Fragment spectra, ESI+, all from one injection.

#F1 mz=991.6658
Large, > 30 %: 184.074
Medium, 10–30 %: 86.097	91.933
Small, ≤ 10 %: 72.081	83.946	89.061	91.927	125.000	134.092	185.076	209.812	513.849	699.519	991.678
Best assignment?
Likely the lipid LPC 16:0 or its isomer PC O-16:0 (C24H50NO7P, [2M+H]+). This ion alone may not settle the call. Confidence 0.74. tR 6.4 min.
Peak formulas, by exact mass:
  72.081 C4H10N+
  86.097 C5H12N+
  125.000 C2H6O4P+
  184.074 C5H15NO4P+
  991.678 C48H101N2O14P2+ (precursor)

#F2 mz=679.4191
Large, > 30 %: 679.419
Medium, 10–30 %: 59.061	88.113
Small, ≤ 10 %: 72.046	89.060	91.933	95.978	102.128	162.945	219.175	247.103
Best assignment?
Low-mass fragments fit 102.128 C6H16N+, 89.060 C4H9O2+, 88.113 C5H14N+, 72.046 C3H6NO+, 59.061 C2H7N2+. No formula scored well. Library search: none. tR 6.5 min.

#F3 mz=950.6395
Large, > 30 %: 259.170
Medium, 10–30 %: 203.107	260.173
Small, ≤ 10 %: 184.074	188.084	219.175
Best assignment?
Ion formula probably C56H88NO11+. Confidence 0.51. tR 6.4 min.
Peak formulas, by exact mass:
  203.107 C13H15O2+
  259.170 C17H23O2+

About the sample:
Instrument: Q-Exactive
Preparation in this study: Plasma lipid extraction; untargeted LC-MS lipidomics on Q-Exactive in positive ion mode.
Sample metadata: run type: pooled QC
Study: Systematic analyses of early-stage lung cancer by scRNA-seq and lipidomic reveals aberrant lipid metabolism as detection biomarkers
